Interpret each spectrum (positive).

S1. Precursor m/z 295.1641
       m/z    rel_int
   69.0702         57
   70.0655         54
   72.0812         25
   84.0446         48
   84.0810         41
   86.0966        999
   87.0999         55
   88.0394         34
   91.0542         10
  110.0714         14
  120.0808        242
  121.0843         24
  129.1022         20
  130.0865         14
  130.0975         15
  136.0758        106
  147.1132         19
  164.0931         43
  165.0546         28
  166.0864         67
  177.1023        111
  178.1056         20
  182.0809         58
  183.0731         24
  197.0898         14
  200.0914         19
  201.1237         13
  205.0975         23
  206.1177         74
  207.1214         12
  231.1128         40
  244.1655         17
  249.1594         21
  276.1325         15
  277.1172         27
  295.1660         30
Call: Likely H-Leu-Tyr-OH, CC(C)CC(N)C(=O)NC(Cc1ccc(O)cc1)C(=O)O or a close isomer (C15H22N2O4, [M+H]+). Class: Carboxylic acids and derivatives. Retention time: 1.0 min.
Peak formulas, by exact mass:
- 69.0702 C5H9+
- 70.0655 C4H8N+
- 84.0446 C4H6NO+
- 84.0810 C5H10N+
- 86.0966 C5H12N+
- 136.0758 C8H10NO+ loss of C7H13NO3
- 166.0864 C9H12NO2+ loss of C6H11NO2
- 177.1023 C10H13N2O+ loss of C5H10O3
- 182.0809 C9H12NO3+ loss of C6H11NO
- 206.1177 C12H16NO2+ loss of C3H7NO2
- 231.1128 C13H15N2O2+ loss of C2H8O2
- 295.1660 C15H23N2O4+ precursor
Candidates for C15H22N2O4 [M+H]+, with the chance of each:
- Ile-Tyr, CCC(C)C(N)C(=O)NC(Cc1ccc(O)cc1)C(=O)O (0.27)
- H-Leu-Tyr-OH, CC(C)CC(N)C(=O)NC(Cc1ccc(O)cc1)C(=O)O (0.11)
- not listed (0.62)

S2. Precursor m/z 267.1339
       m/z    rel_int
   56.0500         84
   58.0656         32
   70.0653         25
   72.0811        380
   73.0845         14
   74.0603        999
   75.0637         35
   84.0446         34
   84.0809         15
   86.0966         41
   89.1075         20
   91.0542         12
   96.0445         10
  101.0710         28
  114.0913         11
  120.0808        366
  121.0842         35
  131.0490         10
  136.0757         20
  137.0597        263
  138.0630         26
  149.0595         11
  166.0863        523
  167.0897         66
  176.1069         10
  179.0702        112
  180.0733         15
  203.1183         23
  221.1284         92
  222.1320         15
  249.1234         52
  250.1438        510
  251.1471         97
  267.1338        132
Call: Likely H-Thr-Phe-OH, CC(O)C(N)C(=O)NC(Cc1ccccc1)C(=O)O or a close isomer (C13H18N2O4, [M+H]+). Class: Carboxylic acids and derivatives. Retention time: 1.0 min.
Peak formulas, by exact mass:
- 56.0500 C3H6N+
- 72.0811 C4H10N+ loss of C9H9NO4
- 74.0603 C3H8NO+ loss of C10H11NO3
- 86.0966 C5H12N+ loss of C8H7NO4
- 137.0597 C8H9O2+ loss of C5H10N2O2
- 166.0863 C9H12NO2+ loss of C4H7NO2
- 179.0702 C10H11O3+ loss of C3H8N2O
- 221.1284 C12H17N2O2+ loss of CH2O2
- 249.1234 C13H17N2O3+ loss of H2O
- 267.1338 C13H19N2O4+ precursor
Candidates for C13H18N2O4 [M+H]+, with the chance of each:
- H-Thr-Phe-OH, CC(O)C(N)C(=O)NC(Cc1ccccc1)C(=O)O (0.81)
- not listed (0.19)

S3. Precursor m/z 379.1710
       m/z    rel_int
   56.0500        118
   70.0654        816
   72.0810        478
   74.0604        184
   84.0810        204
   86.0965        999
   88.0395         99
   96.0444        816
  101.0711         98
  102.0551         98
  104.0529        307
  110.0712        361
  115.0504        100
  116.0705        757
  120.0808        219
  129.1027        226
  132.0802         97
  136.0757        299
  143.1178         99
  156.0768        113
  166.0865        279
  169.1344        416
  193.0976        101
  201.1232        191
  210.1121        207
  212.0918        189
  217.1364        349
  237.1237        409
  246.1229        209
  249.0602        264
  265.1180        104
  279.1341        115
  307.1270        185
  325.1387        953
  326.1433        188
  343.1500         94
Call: Precursor loses 3 H2O to 325.1387. Low-mass fragments fit 169.1344 C9H17N2O+, 132.0802 C9H10N+, 129.1027 C6H13N2O+, 116.0705 C5H10NO2+, 102.0551 C4H8NO2+, 101.0711 C4H9N2O+, 88.0395 C3H6NO2+, 86.0965 C5H12N+, 84.0810 C5H10N+, 74.0604 C3H8NO+, 72.0810 C4H10N+, 70.0654 C4H8N+, 56.0500 C3H6N+. Retention time: 1.0 min.

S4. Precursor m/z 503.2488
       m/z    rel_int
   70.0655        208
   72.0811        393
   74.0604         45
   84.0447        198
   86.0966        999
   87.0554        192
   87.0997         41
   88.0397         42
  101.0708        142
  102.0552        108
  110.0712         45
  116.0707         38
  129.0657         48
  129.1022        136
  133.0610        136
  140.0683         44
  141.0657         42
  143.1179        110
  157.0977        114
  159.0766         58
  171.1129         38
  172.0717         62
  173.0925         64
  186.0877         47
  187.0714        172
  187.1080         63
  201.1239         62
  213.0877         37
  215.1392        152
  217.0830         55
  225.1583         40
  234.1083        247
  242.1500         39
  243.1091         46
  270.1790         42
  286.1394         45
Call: Low-mass fragments fit 159.0766 C6H11N2O3+, 102.0552 C4H8NO2+, 101.0708 C4H9N2O+, 87.0554 C3H7N2O+, 86.0966 C5H12N+, 84.0447 C4H6NO+, 72.0811 C4H10N+, 70.0655 C4H8N+. Retention time: 1.1 min.

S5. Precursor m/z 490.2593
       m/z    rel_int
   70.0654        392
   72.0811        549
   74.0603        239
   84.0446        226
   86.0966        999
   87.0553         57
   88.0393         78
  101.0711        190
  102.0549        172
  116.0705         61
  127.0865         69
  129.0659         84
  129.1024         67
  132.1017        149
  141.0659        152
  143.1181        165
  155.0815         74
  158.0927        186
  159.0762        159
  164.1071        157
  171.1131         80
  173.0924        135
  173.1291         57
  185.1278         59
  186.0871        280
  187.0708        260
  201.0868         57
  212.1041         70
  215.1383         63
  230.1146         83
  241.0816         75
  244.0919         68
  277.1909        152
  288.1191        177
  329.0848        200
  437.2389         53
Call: Low-mass fragments fit 159.0762 C6H11N2O3+, 143.1181 C7H15N2O+, 141.0659 C6H9N2O2+, 129.1024 C6H13N2O+, 129.0659 C5H9N2O2+, 116.0705 C5H10NO2+, 102.0549 C4H8NO2+, 101.0711 C4H9N2O+, 88.0393 C3H6NO2+, 87.0553 C3H7N2O+, 86.0966 C5H12N+, 84.0446 C4H6NO+, 74.0603 C3H8NO+, 72.0811 C4H10N+, 70.0654 C4H8N+. Retention time: 1.1 min.

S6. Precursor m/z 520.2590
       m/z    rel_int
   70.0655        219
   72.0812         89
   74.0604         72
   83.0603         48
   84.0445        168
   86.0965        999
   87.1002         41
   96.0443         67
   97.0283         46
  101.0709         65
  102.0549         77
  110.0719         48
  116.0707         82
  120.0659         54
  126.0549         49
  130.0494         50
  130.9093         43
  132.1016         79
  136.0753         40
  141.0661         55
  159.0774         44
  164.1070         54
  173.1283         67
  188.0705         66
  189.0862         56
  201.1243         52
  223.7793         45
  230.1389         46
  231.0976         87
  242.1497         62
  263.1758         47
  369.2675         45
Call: Low-mass fragments fit 130.0494 C5H8NO3+, 116.0707 C5H10NO2+, 102.0549 C4H8NO2+, 101.0709 C4H9N2O+, 86.0965 C5H12N+, 84.0445 C4H6NO+, 74.0604 C3H8NO+, 72.0812 C4H10N+, 70.0655 C4H8N+. Retention time: 1.1 min.

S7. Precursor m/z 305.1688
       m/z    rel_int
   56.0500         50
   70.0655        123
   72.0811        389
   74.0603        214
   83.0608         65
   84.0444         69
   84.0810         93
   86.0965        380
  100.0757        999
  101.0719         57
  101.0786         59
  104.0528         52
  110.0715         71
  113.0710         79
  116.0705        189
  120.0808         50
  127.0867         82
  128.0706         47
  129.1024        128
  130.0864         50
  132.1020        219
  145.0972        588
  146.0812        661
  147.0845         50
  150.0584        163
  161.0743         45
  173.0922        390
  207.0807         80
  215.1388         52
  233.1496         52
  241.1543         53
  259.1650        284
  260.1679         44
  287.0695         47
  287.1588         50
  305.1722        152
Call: Candidate ion formulas, none certain: C13H25N2O6+, score 0.82. Top candidate: [M+H]+ of C13H24N2O6. Assuming C13H25N2O6+: fragments: 287.1588 C13H23N2O5+, 259.1650 C12H23N2O4+, 241.1543 C12H21N2O3+, 233.1496 C10H21N2O4+, 215.1388 C10H19N2O3+, 173.0922 C7H13N2O3+, 146.0812 C6H12NO3+, 145.0972 C6H13N2O2+, 132.1020 C6H14NO2+, 130.0864 C6H12NO2+, 129.1024 C6H13N2O+, 128.0706 C6H10NO2+, 127.0867 C6H11N2O+, 116.0705 C5H10NO2+, 113.0710 C5H9N2O+, 101.0719 C4H9N2O+, 100.0757 C5H10NO+, 86.0965 C5H12N+, 84.0810 C5H10N+, 84.0444 C4H6NO+, 83.0608 C4H7N2+, 74.0603 C3H8NO+, 72.0811 C4H10N+, 70.0655 C4H8N+, 56.0500 C3H6N+. Retention time: 1.1 min.

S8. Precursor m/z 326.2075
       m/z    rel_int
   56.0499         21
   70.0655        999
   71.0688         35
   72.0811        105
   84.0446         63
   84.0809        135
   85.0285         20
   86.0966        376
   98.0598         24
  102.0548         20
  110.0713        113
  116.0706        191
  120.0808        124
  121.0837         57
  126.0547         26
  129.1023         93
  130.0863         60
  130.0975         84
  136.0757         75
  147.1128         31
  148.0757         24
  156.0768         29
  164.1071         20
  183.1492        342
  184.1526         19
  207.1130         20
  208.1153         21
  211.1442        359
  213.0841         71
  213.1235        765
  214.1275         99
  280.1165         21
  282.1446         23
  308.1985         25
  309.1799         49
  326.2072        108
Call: [M+H]+ of C16H27N3O4; a weak lead is Ile-Pro-Pro, CCC(C)C(N)C(=O)N1CCCC1C(=O)N1CCCC1C(=O)O or something close to it. Retention time: 1.1 min.
Peak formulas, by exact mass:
- 70.0655 C4H8N+
- 72.0811 C4H10N+
- 84.0446 C4H6NO+
- 84.0809 C5H10N+
- 86.0966 C5H12N+
- 110.0713 C5H8N3+
- 116.0706 C5H10NO2+
- 129.1023 C6H13N2O+ loss of C10H15NO3
- 130.0863 C6H12NO2+ loss of C10H16N2O2
- 130.0975 C5H12N3O+ loss of C11H16O3
- 136.0757 C8H10NO+ loss of C8H18N2O3
- 183.1492 C10H19N2O+ loss of C6H9NO3
- 211.1442 C11H19N2O2+ loss of C5H9NO2
- 213.1235 C10H17N2O3+ loss of C6H11NO
- 309.1799 C16H25N2O4+ loss of NH3
- 326.2072 C16H28N3O4+ precursor
Candidates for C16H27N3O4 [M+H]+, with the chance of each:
- Ile-Pro-Pro, CCC(C)C(N)C(=O)N1CCCC1C(=O)N1CCCC1C(=O)O (0.55)
- Leu-Pro-Pro, CC(C)CC(N)C(=O)N1CCCC1C(=O)N1CCCC1C(=O)O (0.13)
- not listed (0.32)

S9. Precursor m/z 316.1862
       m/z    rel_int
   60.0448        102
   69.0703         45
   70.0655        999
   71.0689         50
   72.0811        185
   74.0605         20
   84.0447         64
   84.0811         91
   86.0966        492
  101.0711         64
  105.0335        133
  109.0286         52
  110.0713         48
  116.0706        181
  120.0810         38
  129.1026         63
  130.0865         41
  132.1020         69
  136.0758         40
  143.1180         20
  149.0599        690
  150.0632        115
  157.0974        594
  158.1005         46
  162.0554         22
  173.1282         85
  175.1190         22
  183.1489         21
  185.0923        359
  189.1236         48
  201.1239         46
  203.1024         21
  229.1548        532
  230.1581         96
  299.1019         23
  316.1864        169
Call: [M+H]+ of C14H25N3O5; a weak lead is Ser-Pro-Ile, CCC(C)C(NC(=O)C1CCCN1C(=O)C(N)CO)C(=O)O or something close to it. Retention time: 1.1 min.
Peak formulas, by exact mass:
- 60.0448 C2H6NO+
- 69.0703 C5H9+
- 70.0655 C4H8N+
- 72.0811 C4H10N+
- 84.0447 C4H6NO+
- 84.0811 C5H10N+
- 86.0966 C5H12N+
- 101.0711 C4H9N2O+
- 105.0335 C7H5O+
- 109.0286 C6H5O2+
- 110.0713 C5H8N3+
- 116.0706 C5H10NO2+
- 129.1026 C6H13N2O+ loss of C8H13NO4
- 130.0865 C6H12NO2+ loss of C8H14N2O3
- 132.1020 C6H14NO2+ loss of C8H12N2O3
- 136.0758 C8H10NO+ loss of C6H16N2O4
- 149.0599 C9H9O2+ loss of C5H17N3O3
- 157.0974 C7H13N2O2+ loss of C7H13NO3
- 173.1282 C8H17N2O2+ loss of C6H9NO3
- 185.0923 C8H13N2O3+ loss of C6H13NO2
- 189.1236 C8H17N2O3+ loss of C6H9NO2
- 201.1239 C9H17N2O3+ loss of C5H9NO2
- 229.1548 C11H21N2O3+ loss of C3H5NO2
- 316.1864 C14H26N3O5+ precursor
Candidates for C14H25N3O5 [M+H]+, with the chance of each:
- Ser-Pro-Ile, CCC(C)C(NC(=O)C1CCCN1C(=O)C(N)CO)C(=O)O (0.14)
- not listed (0.86)

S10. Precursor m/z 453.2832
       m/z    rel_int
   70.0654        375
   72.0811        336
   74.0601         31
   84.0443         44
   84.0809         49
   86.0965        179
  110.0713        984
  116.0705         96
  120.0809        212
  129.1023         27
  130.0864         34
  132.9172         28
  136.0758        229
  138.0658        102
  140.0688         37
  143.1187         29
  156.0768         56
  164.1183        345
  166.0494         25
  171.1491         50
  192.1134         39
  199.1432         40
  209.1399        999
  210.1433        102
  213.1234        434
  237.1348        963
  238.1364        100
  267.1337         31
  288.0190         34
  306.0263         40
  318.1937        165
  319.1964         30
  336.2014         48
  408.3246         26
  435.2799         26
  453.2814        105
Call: Likely formula C21H36N6O5 ([M+H]+, ion C21H37N6O5+). Retention time: 1.1 min.
Peak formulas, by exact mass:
- 70.0654 C4H8N+
- 72.0811 C4H10N+
- 84.0443 C4H6NO+
- 84.0809 C5H10N+
- 86.0965 C5H12N+
- 110.0713 C5H8N3+
- 116.0705 C5H10NO2+
- 136.0758 C8H10NO+
- 138.0658 C6H8N3O+
- 156.0768 C6H10N3O2+
- 164.1183 C9H14N3+
- 171.1491 C9H19N2O+
- 199.1432 C10H19N2O2+
- 209.1399 C10H17N4O+
- 213.1234 C10H17N2O3+
- 237.1348 C11H17N4O2+
- 336.2014 C16H26N5O3+ loss of C5H11NO2
- 453.2814 C21H37N6O5+ precursor
Candidates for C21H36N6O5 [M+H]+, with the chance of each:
- CC(C)C(NC(=O)C(NC(=O)C(NC(=O)C(N)Cc1cnc[nH]1)C(C)C)C(C)C)C(=O)O (in silico) (0.16)
- not listed (0.84)

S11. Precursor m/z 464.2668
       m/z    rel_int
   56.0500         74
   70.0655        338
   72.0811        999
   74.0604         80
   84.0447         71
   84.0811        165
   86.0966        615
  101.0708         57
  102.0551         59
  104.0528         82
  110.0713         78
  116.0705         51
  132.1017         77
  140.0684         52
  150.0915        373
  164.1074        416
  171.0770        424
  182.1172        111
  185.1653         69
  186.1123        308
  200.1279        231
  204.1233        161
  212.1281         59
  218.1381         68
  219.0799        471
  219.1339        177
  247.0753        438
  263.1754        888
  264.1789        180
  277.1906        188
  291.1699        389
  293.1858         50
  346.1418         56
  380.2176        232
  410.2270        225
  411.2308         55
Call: Low-mass fragments fit 164.1074 C10H14NO+, 150.0915 C9H12NO+, 116.0705 C5H10NO2+, 102.0551 C4H8NO2+, 101.0708 C4H9N2O+, 86.0966 C5H12N+, 84.0811 C5H10N+, 84.0447 C4H6NO+, 74.0604 C3H8NO+, 72.0811 C4H10N+, 70.0655 C4H8N+, 56.0500 C3H6N+. Retention time: 1.1 min.

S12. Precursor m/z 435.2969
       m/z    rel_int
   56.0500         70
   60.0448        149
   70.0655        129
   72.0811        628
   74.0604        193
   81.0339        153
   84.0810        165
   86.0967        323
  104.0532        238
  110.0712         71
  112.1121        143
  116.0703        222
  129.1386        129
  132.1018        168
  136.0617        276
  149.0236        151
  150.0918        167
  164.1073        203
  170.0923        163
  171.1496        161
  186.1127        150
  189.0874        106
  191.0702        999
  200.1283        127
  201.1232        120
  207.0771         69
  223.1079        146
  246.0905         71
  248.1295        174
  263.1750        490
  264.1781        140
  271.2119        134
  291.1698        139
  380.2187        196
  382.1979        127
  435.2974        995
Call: Best ion formula, uncertain: C23H39N4O4+. This scan alone may not settle the call. Retention time: 1.1 min.
Peak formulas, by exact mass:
- 56.0500 C3H6N+
- 60.0448 C2H6NO+
- 70.0655 C4H8N+
- 72.0811 C4H10N+
- 74.0604 C3H8NO+
- 81.0339 C5H5O+
- 84.0810 C5H10N+
- 86.0967 C5H12N+
- 110.0712 C5H8N3+
- 112.1121 C7H14N+
- 116.0703 C5H10NO2+
- 129.1386 C7H17N2+
- 132.1018 C6H14NO2+
- 149.0236 C8H5O3+
- 150.0918 C9H12NO+
- 164.1073 C10H14NO+
- 170.0923 C7H12N3O2+
- 171.1496 C9H19N2O+
- 186.1127 C9H16NO3+
- 189.0874 C7H13N2O4+
- 191.0702 C11H11O3+
- 200.1283 C10H18NO3+
- 201.1232 C9H17N2O3+
- 207.0771 C10H11N2O3+
- 223.1079 C11H15N2O3+
- 248.1295 C14H18NO3+ loss of C9H21N3O
- 263.1750 C15H23N2O2+ loss of C8H16N2O2
- 271.2119 C13H27N4O2+ loss of C10H12O2
- 291.1698 C16H23N2O3+ loss of C7H16N2O
- 435.2974 C23H39N4O4+ precursor

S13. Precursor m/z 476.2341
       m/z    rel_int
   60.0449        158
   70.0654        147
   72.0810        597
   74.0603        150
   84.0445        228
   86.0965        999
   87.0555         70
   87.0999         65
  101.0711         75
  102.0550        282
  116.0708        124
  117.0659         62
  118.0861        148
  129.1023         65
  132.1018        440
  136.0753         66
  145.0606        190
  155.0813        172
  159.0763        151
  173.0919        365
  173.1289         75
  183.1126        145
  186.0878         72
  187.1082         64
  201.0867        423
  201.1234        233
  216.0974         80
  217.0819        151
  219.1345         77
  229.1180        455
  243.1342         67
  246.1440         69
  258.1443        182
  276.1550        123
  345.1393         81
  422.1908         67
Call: Best ion formula, uncertain: C19H34N5O9+. Retention time: 1.1 min.
Peak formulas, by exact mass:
- 60.0449 C2H6NO+
- 70.0654 C4H8N+
- 72.0810 C4H10N+
- 74.0603 C3H8NO+
- 84.0445 C4H6NO+
- 86.0965 C5H12N+
- 87.0555 C3H7N2O+
- 101.0711 C4H9N2O+
- 102.0550 C4H8NO2+
- 116.0708 C5H10NO2+
- 117.0659 C4H9N2O2+
- 118.0861 C5H12NO2+
- 129.1023 C6H13N2O+
- 132.1018 C6H14NO2+
- 136.0753 C8H10NO+
- 145.0606 C5H9N2O3+
- 155.0813 C7H11N2O2+
- 159.0763 C6H11N2O3+
- 173.0919 C7H13N2O3+
- 173.1289 C8H17N2O2+
- 183.1126 C9H15N2O2+
- 186.0878 C7H12N3O3+
- 187.1082 C8H15N2O3+
- 201.0867 C8H13N2O4+
- 201.1234 C9H17N2O3+
- 216.0974 C8H14N3O4+
- 217.0819 C8H13N2O5+
- 219.1345 C9H19N2O4+
- 229.1180 C10H17N2O4+
- 243.1342 C11H19N2O4+
- 246.1440 C10H20N3O4+
- 258.1443 C11H20N3O4+
- 276.1550 C11H22N3O5+
- 345.1393 C13H21N4O7+ loss of C6H13NO2

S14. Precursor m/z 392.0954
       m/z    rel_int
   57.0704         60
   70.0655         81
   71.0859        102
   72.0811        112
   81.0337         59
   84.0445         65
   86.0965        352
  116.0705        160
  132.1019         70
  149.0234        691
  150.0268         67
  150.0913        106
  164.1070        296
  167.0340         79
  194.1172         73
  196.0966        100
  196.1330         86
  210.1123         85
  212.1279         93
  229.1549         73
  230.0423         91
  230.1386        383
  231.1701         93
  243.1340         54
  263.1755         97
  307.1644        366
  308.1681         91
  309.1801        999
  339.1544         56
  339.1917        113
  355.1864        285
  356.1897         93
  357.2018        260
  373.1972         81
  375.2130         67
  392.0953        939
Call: Best ion formula, uncertain: C16H19NNaO9+. Another ion of the same compound would help confirm this. Retention time: 1.1 min.

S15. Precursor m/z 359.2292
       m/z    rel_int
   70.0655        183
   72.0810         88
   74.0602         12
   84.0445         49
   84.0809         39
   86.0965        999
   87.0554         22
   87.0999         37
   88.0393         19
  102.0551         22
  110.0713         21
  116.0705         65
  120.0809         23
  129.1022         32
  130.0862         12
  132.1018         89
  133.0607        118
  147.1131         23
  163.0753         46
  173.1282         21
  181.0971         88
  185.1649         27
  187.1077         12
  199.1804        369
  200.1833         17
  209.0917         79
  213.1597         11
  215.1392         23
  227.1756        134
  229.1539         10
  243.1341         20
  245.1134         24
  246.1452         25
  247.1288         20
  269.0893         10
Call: [M+H]+ of C16H30N4O5; a weak lead is Ile-Leu-Asn, CCC(C)C(N)C(=O)NC(CC(C)C)C(=O)NC(CC(N)=O)C(=O)O or something close to it. Class: Polypeptides. Retention time: 1.1 min.
Peak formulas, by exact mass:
- 70.0655 C4H8N+
- 72.0810 C4H10N+
- 84.0445 C4H6NO+
- 86.0965 C5H12N+
- 116.0705 C5H10NO2+
- 132.1018 C6H14NO2+
- 133.0607 C4H9N2O3+
- 163.0753 C10H11O2+ loss of C6H20N4O3
- 181.0971 C9H13N2O2+ loss of C7H18N2O3
- 199.1804 C11H23N2O+ loss of C5H8N2O4
- 227.1756 C12H23N2O2+ loss of C4H8N2O3
Candidates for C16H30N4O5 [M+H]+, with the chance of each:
- Ile-Leu-Asn, CCC(C)C(N)C(=O)NC(CC(C)C)C(=O)NC(CC(N)=O)C(=O)O (0.11)
- Leu-Leu-Asn, CC(C)CC(N)C(=O)NC(CC(C)C)C(=O)NC(CC(N)=O)C(=O)O (0.06)
- Leu-Ile-Asn, CCC(C)C(NC(=O)C(N)CC(C)C)C(=O)NC(CC(N)=O)C(=O)O (0.05)
- Ile-Ile-Asn, CCC(C)C(N)C(=O)NC(C(=O)NC(CC(N)=O)C(=O)O)C(C)CC (0.05)
- not listed (0.73)

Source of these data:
Sample origin: Mus musculus
Mass spectrometer: Q Exactive
Preparation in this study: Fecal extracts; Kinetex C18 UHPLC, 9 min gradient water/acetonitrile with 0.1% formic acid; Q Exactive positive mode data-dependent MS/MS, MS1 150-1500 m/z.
Sample: method: C18 UHPLC, Q Exactive, positive mode; material: feces; strain: C57BL/6N
Data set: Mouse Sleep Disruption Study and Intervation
